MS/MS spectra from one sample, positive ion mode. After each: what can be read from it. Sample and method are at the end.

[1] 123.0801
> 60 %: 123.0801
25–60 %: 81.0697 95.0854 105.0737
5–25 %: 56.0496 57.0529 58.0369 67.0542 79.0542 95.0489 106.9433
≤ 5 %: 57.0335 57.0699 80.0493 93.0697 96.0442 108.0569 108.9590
Likely formula C8H10O ([M+H]+, ion C8H11O+). Class: Phenols. (p = 0.93). RT 14.1 min.
Ranked candidates for C8H10O [M+H]+: 3,4-Xylenol, Cc1ccc(O)cc1C 6% | 2-Methylbenzyl alcohol, Cc1ccccc1CO 4% | 2,4-dimethylphenol, Cc1ccc(O)c(C)c1 4% | 4-Ethylphenol, CCc1ccc(O)cc1 4% | 2,6-Xylenol, Cc1cccc(C)c1O 4% | other 78%
Peak formulas, by exact mass: 123.0801 = precursor | 95.0854 = C7H11+ (loss of CO) | 95.0489 = C6H7O+ (loss of C2H4) | 93.0697 = C7H9+ (loss of CH2O) | 81.0697 = C6H9+ (loss of C2H2O) | 79.0542 = C6H7+ (loss of C2H4O) | 67.0542 = C5H7+ (loss of C3H4O) | 57.0699 = C4H9+ (loss of C4H2O) | 57.0335 = C3H5O+ (loss of C5H6)

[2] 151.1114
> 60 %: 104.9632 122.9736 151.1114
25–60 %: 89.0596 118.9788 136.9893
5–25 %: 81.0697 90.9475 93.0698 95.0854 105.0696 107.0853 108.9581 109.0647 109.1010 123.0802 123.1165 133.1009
Best ion formula, uncertain: C10H15O+. Much of the strong signal is not assigned to this ion. RT 14.1 min.

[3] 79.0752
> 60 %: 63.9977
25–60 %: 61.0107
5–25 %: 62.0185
Best ion formula, uncertain: C3H11O2+. Another ion of the same compound would help confirm this. RT 14.1 min.

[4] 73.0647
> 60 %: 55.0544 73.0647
Likely formula C4H8O ([M+H]+, ion C4H9O+). Class: Organooxygen compounds. (p = 0.95). RT 14.1 min.
Ranked candidates for C4H8O [M+H]+: Butanone, CCC(C)=O 47% | 2-methylpropanal, CC(C)C=O 11% | other 42%
Peak formulas, by exact mass: 73.0647 = precursor | 55.0544 = C4H7+ (loss of H2O)

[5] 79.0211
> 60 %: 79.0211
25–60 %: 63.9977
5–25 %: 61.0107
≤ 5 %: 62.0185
[M+H]+ of C2H6OS: Dimethyl sulfoxide, C[S+](C)[O-]. (p = 0.90). RT 14.2 min.
Ranked candidates for C2H6OS [M+H]+: Dimethyl sulfoxide, C[S+](C)[O-] 90% | other 10%
Peak formulas, by exact mass: 79.0211 = precursor | 61.0107 = C2H5S+ (loss of H2O)

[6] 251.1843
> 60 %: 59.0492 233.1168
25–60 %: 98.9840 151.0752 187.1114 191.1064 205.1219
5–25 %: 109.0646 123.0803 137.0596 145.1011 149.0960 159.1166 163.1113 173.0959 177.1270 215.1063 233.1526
Best ion formula, uncertain: C12H27O5+. This scan alone may not settle the call. RT 14.2 min.

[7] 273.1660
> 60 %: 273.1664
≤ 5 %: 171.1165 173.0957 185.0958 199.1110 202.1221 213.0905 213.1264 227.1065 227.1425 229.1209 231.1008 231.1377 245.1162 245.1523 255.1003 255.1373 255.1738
Best ion formula, uncertain: C12H26NaO5+. Another ion of the same compound would help confirm this. RT 14.2 min.

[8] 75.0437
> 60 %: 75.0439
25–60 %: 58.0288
Ion formula C3H7O2+; adduct and structure open. This scan alone may not settle the call. RT 14.2 min.

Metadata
Acquired on: Q Exactive HF
Setting: river, Luxembourg monitoring
Method: LC-HRMS Q Exactive HF, positive mode
Material: river surface water
Extract: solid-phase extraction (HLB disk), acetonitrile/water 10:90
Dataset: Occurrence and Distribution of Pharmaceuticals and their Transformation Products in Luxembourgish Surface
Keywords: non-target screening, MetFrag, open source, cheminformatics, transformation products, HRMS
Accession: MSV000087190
